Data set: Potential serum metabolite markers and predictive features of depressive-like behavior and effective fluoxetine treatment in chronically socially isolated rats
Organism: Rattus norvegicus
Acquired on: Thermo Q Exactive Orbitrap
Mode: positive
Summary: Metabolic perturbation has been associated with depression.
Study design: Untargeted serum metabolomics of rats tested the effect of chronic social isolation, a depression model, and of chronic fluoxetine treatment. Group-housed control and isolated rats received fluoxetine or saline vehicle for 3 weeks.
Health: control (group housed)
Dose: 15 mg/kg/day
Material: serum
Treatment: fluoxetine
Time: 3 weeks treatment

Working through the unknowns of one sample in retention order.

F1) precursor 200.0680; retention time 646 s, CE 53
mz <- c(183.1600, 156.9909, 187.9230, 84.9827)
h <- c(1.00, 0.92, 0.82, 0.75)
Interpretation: The ion is C7H15KNO3+. This ion alone may not settle the call. Some main peaks are unassigned, so the spectrum may be mixed.

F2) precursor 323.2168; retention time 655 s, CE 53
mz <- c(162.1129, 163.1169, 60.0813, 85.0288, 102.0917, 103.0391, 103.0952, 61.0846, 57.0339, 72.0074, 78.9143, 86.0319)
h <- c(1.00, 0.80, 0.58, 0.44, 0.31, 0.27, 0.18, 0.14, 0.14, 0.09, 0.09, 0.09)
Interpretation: Best ion formula, uncertain: C14H31N2O6+. This scan alone may not settle the call.
Peak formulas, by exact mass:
- 162.1129: C7H16NO3+
- 103.0391: C4H7O3+
- 102.0917: C5H12NO+
- 85.0288: C4H5O2+
- 72.0074: C2H2NO2+
- 60.0813: C3H10N+
- 57.0339: C3H5O+

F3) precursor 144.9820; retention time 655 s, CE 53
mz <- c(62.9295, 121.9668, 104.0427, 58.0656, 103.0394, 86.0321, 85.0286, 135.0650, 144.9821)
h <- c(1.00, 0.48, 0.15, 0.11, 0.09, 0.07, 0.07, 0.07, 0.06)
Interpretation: Reads as inorganic or metal-containing ion. This scan alone may not settle the call.

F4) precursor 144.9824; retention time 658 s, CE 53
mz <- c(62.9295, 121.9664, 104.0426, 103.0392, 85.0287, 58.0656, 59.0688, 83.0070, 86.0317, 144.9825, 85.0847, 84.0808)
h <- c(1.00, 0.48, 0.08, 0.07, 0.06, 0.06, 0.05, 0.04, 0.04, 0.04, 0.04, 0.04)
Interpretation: Reads as inorganic or metal-containing ion. This scan alone may not settle the call.

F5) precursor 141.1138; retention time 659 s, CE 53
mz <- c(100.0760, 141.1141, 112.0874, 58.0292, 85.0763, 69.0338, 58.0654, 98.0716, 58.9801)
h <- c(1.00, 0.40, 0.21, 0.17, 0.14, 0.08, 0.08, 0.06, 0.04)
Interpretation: The ion is C6H13N4+. Some main peaks are unassigned, so the spectrum may be mixed.

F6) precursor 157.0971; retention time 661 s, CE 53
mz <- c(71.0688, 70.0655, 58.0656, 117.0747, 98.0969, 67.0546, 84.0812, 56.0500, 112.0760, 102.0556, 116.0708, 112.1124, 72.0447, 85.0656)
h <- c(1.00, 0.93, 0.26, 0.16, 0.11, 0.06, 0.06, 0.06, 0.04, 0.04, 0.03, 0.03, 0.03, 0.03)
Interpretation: The ion is C7H13N2O2+.
Peak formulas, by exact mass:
- 112.0760: C6H10NO+ loss of CH3NO
- 98.0969: C6H12N+ loss of CHNO2
- 84.0812: C5H10N+ loss of C2H3NO2
- 70.0655: C4H8N+ loss of C3H5NO2
- 67.0546: C5H7+ loss of C2H6N2O2
- 58.0656: C3H8N+ loss of C4H5NO2
- 56.0500: C3H6N+

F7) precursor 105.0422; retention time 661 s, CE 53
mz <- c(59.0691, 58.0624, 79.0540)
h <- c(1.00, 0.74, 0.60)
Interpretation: The ion is C4H6N2Na+. This ion alone may not settle the call. Some main peaks are unassigned, so the spectrum may be mixed.

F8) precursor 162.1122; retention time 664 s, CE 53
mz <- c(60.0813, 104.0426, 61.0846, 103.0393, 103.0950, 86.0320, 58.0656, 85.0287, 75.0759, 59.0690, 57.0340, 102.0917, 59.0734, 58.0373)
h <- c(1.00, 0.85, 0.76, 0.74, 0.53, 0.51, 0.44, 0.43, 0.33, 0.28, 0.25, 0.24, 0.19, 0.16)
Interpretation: The ion is C7H16NO3+. Some main peaks are unassigned, so the spectrum may be mixed.

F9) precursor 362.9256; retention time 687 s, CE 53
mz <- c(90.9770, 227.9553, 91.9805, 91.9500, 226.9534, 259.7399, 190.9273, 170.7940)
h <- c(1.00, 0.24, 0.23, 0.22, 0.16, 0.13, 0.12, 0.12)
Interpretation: Reads as inorganic or metal-containing ion.

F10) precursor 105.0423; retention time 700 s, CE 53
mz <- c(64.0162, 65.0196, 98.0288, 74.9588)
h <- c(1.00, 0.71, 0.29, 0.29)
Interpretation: Best ion formula, uncertain: C4H6N2Na+. Some main peaks are unassigned, so the spectrum may be mixed.

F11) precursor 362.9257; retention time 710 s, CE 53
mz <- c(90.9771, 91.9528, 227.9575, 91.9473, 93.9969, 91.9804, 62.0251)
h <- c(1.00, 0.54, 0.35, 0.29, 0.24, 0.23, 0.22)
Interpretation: Reads as inorganic or metal-containing ion.

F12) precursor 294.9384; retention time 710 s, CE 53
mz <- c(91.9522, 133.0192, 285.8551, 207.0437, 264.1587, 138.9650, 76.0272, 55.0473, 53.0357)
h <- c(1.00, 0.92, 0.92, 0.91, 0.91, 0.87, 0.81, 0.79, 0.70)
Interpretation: Reads as inorganic or metal-containing ion. This scan alone may not settle the call.

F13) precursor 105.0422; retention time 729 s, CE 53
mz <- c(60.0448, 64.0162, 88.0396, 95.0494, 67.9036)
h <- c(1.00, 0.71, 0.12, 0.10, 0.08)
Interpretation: The ion is C4H6N2Na+. This ion alone may not settle the call. Some main peaks are unassigned, so the spectrum may be mixed.

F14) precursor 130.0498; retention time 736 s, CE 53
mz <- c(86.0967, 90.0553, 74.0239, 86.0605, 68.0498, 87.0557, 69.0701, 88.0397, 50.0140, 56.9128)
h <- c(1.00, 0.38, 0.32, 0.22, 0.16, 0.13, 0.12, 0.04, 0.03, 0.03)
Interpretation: The ion is C5H8NO3+. Some main peaks are unassigned, so the spectrum may be mixed.

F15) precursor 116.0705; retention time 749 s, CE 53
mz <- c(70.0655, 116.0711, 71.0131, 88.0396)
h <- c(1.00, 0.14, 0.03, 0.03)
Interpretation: Ion C5H10NO2+, likely [M+H]+ of C5H9NO2; structure open. Class: Carboxylic acids and derivatives.
Chance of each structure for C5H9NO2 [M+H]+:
- Proline, O=C(O)C1CCCN1, p=34%
- not listed, p=66%
Peak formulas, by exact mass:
- 116.0711: precursor
- 70.0655: C4H8N+ loss of CH2O2
